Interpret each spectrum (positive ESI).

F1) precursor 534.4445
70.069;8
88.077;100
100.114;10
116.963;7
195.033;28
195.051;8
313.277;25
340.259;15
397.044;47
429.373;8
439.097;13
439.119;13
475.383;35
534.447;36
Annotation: Best ion formula, uncertain: C33H60NO4+. A better scan would help confirm this. Eluted at 5.6 min.

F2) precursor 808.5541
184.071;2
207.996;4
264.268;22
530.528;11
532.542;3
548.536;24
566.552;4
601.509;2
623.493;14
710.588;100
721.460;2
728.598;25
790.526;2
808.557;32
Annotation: Best ion formula, uncertain: C42H82NO11S+. This ion alone may not settle the call. Eluted at 5.6 min.

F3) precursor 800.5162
146.983;1
184.072;2
264.269;1 "C18H34N+"
595.476;1
614.530;1
615.532;8
617.450;13
617.499;2
617.525;1
620.590;3
620.624;1
625.499;1
638.608;1
683.558;1 "C42H76NaO5+"
713.444;3 "C39H65NNaO7P+•"
740.498;2 "C42H72NNaO6P+"
741.397;1
741.446;12 "C41H67NaO8P+"
741.496;4
742.536;1
742.565;1
782.645;6
782.693;1
800.519;100 "C44H76NNaO8P+ (precursor)"
Annotation: Probably PC 36:6, C44H76NO8P, as [M+Na]+. (p = 0.73). Eluted at 5.7 min.

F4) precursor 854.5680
577.518;100 "C37H69O4+"
837.549;14 "C43H82O13P+"
854.570;25 "C43H85NO13P+ (precursor)"
Annotation: Tentatively the lipid PI 34:1 (C43H81O13P, [M+NH4]+). (p = 0.58). Eluted at 5.7 min.

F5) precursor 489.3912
131.082;3
137.099;2
149.096;8 "C10H13O+"
163.073;4
165.092;5 "C10H13O2+"
177.092;20 "C11H13O2+"
191.108;2
191.142;8 "C13H19O+"
195.035;5
205.118;2
219.140;2
233.146;2
233.156;2
237.086;3
261.191;2
275.186;3
317.253;2
317.288;4
345.281;8 "C23H37O2+"
347.292;2
359.300;2
373.310;9 "C25H41O2+"
383.368;5 "C28H47+"
401.378;9 "C28H49O+"
429.006;3
429.372;82 "C29H49O2+"
431.357;3
489.393;100 "C31H53O4+ (precursor)"
Annotation: Best ion formula, uncertain: C31H53O4+. (p = 0.85). Eluted at 5.8 min.

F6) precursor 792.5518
184.072;4
195.035;2
339.288;4 "C21H39O3+"
605.537;3
606.546;2
607.550;6 "C42H71O2+"
649.516;100
734.569;7
775.526;12 "C45H76O8P+"
792.550;51 "C45H79NO8P+ (precursor)"
Annotation: Best ion formula, uncertain: C45H79NO8P+. A better scan would help confirm this. (p = 0.62). Eluted at 5.8 min.

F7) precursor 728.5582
125.000;3
184.072;58 "C5H15NO4P+"
185.075;6
195.040;4
306.279;2
306.287;2
308.295;100 "C20H38NO+"
310.313;7 "C20H40NO+"
339.287;4 "C21H39O3+"
339.307;2
497.403;3
498.400;3
498.433;2
499.403;8
499.427;4
548.505;3
575.497;4
587.534;5
602.524;8 "C35H73NO4P+"
611.446;2
629.481;2
710.556;5
Annotation: Best ion formula, uncertain: C41H79NO7P+. A better scan would help confirm this. (p = 0.77). Eluted at 5.9 min.

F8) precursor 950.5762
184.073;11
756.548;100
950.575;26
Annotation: Best ion formula, uncertain: C49H86NNaO13P+. This ion alone may not settle the call. Eluted at 6.0 min.

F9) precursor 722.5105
184.072;24 "C5H15NO4P+"
280.263;6 "C18H34NO+"
335.256;40 "C21H35O3+"
337.273;87 "C21H37O3+"
386.244;48 "C20H37NO4P+"
388.258;17
458.263;5
460.276;8
462.798;5
502.497;21 "C34H64NO+"
520.506;19 "C34H66NO2+"
581.489;100
624.501;5
682.430;6
693.010;13
704.489;4
720.198;5
Annotation: The ion is C41H73NO7P+. (p = 0.98). Eluted at 6.1 min.

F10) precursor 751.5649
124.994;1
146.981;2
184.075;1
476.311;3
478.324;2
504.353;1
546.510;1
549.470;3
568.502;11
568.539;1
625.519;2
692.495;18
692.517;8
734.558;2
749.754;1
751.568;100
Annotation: Losses from the precursor: C3H9N to 692.495. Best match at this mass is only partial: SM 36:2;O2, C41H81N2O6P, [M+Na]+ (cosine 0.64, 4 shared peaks). Eluted at 6.3 min.

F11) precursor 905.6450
184.073;3
262.253;3
264.268;4 "C18H34N+"
610.587;8
628.599;23
646.611;4 "C42H80NO3+"
790.649;100
806.560;28 "C46H80NO8S+"
808.660;34
870.603;4
888.615;54
Annotation: Tentatively the lipid SHexCer 42:3;O2 (C48H89NO11S, [M+NH4]+). (p = 0.54). Eluted at 6.3 min.

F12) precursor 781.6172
146.982;11
184.073;87 "C5H15NO4P+"
575.500;5
576.509;17 "C33H71NO4P+"
597.483;16
598.486;68
606.552;9
621.486;5
721.472;14
722.477;100
745.466;5
758.563;27
779.034;4
Annotation: The ion is C45H86N2O6P+. (p = 0.97). Eluted at 6.5 min.

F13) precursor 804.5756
184.074;25 "C5H15NO4P+"
605.546;42
619.564;20 "C40H75O4+"
621.483;13 "C34H70O7P+"
649.518;4 "C36H74O7P+"
745.474;15
746.565;100 "C41H81NO8P+"
782.566;5
783.566;3
Annotation: Tentatively the lipid PS 37:1 (C43H82NO10P, [M+H]+). A better scan would help confirm this. (p = 0.68). Eluted at 6.6 min.

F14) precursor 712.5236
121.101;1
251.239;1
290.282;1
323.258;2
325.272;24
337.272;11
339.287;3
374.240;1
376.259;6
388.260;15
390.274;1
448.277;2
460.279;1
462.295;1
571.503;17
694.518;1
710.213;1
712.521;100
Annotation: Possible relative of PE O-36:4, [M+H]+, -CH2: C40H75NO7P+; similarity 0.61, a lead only. Eluted at 6.7 min.

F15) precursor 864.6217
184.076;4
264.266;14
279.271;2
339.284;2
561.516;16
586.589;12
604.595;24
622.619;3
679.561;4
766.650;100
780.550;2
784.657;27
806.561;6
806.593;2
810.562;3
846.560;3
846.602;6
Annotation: Best ion formula, uncertain: C46H90NO11S+. A better scan would help confirm this. Eluted at 6.8 min.

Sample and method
Organism: Mus musculus
Method: QTOF positive mode
Treatment: high-fat diet (54% kcal lard)
Genotype: db/+ heterozygote
Time: 36 weeks of age
Material: sciatic nerve
Strain: BL6 (C57BL/6J)
Data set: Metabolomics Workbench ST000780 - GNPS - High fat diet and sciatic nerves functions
